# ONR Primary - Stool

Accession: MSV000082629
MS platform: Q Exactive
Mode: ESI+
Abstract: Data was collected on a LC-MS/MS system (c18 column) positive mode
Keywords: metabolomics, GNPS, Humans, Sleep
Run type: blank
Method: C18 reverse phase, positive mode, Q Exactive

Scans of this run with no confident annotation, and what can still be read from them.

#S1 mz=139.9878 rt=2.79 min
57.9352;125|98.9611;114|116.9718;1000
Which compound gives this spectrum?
Likely inorganic or metal-containing ion.

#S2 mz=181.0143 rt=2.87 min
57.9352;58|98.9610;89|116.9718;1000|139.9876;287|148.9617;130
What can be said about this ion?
Likely inorganic or metal-containing ion.

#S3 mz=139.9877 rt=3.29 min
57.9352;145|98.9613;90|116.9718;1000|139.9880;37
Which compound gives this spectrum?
Likely inorganic or metal-containing ion.

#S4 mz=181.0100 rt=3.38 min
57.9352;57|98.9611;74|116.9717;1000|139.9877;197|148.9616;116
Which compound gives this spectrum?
Likely inorganic or metal-containing ion.

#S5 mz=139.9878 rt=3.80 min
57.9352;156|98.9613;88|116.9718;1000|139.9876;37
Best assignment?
Likely inorganic or metal-containing ion.

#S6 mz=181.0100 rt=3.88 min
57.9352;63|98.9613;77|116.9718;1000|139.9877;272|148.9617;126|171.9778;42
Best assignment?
Likely inorganic or metal-containing ion.

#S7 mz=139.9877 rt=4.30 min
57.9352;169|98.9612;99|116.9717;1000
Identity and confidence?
Likely inorganic or metal-containing ion.

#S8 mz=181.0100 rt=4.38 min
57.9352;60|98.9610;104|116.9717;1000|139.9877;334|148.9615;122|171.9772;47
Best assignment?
Likely inorganic or metal-containing ion.

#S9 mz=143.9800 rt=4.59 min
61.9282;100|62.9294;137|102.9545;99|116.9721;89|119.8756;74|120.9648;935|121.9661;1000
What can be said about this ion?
Likely inorganic or metal-containing ion.

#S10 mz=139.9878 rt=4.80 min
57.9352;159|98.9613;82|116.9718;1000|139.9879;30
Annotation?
Likely inorganic or metal-containing ion.

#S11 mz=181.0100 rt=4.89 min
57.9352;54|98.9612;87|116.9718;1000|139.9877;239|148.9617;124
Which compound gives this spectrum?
Likely inorganic or metal-containing ion.

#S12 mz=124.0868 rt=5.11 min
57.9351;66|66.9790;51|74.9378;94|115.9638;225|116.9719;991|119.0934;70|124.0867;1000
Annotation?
Likely inorganic or metal-containing ion.

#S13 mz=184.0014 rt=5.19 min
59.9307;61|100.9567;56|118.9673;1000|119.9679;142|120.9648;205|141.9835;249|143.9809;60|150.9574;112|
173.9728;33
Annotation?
Likely inorganic or metal-containing ion.

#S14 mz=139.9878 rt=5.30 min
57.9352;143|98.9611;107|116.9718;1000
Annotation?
Likely inorganic or metal-containing ion.

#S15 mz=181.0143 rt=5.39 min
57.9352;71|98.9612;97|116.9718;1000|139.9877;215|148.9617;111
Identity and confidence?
Likely inorganic or metal-containing ion.

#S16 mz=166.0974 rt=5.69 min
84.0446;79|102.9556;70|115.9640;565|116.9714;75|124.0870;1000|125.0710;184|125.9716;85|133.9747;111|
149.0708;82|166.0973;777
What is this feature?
Ion formula C8H12N3O+; adduct and structure open. This scan alone may not settle the call.
Annotated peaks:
84.0446: C4H6NO+ loss of C4H6N2
124.0870: C6H10N3+ loss of C2H2O
125.0710: C6H9N2O+ loss of C2H3N
149.0708: C8H9N2O+ loss of NH3
166.0973: precursor

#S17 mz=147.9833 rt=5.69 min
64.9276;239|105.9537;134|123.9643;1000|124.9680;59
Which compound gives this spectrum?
Likely inorganic or metal-containing ion.

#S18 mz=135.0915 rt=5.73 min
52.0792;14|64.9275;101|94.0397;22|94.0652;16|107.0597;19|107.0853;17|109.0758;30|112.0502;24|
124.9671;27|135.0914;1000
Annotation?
Best ion formula, uncertain: C8H11N2+.

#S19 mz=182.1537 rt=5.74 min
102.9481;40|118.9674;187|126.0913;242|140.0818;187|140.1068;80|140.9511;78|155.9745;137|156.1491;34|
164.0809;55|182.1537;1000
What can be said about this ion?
C11H20NO+; most likely C11H19NO as [M+H]+. No structure assigned.

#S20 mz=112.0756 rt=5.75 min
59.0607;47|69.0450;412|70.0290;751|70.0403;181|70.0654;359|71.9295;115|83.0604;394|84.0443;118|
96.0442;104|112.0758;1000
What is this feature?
C6H10NO+; most likely C6H9NO as [M+H]+. No structure assigned.
Annotated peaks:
70.0290: C3H4NO+ loss of C3H6
70.0654: C4H8N+ loss of C2H2O
84.0443: C4H6NO+ loss of C2H4
96.0442: C5H6NO+ loss of CH4
112.0758: precursor

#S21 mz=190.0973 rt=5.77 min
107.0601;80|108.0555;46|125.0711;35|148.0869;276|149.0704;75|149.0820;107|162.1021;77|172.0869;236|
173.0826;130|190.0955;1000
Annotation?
Losses from the precursor: H2O to 172.0869, CO to 162.1021, C2H2O to 148.0869.

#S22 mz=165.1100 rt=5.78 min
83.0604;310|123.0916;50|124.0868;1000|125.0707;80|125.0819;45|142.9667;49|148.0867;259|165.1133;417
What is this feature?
No confident match or formula.

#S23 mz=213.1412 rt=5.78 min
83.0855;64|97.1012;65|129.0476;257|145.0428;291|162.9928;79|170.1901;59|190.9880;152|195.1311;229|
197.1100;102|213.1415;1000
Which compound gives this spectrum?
Losses from the precursor: H2O to 195.1311.

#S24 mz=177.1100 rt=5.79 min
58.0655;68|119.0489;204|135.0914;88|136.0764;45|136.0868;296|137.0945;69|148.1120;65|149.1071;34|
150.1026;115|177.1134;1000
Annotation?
No annotation.

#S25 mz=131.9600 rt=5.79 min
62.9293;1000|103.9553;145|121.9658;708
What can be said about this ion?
Likely inorganic or metal-containing ion.

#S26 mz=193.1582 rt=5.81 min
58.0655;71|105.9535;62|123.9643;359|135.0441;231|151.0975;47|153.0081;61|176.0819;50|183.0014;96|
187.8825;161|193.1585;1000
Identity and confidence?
Best ion formula, uncertain: C13H21O+. Another ion of the same compound would help confirm this.

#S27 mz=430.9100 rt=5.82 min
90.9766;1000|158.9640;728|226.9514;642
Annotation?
Likely inorganic or metal-containing ion.

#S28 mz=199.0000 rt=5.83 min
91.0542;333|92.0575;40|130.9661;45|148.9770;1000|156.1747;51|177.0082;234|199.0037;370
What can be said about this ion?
No confident match or formula.

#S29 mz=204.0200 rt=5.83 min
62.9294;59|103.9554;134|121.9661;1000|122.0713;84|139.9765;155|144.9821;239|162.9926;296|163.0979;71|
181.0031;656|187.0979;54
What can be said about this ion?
Likely metal adduct ion.

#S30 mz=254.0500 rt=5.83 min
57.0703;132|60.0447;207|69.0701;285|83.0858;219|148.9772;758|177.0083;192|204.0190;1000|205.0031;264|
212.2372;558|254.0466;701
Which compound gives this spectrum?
Likely iron adduct ion: FeC7H20NO3S+.

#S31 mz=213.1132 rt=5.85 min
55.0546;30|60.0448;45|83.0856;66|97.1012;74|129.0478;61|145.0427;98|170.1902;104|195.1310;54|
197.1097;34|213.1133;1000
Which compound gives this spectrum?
Best ion formula, uncertain: C12H13N4+. Another ion of the same compound would help confirm this.

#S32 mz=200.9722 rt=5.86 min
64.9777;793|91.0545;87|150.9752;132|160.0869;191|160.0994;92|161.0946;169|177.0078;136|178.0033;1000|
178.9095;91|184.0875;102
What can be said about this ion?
Likely inorganic or metal-containing ion. This scan alone may not settle the call.

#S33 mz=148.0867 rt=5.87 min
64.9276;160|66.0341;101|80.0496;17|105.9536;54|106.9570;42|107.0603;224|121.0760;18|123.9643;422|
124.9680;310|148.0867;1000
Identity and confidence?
Best ion formula, uncertain: C8H10N3+.

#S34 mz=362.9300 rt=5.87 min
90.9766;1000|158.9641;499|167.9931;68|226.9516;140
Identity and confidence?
Likely salt cluster ion: C2H9O10SNa6+.
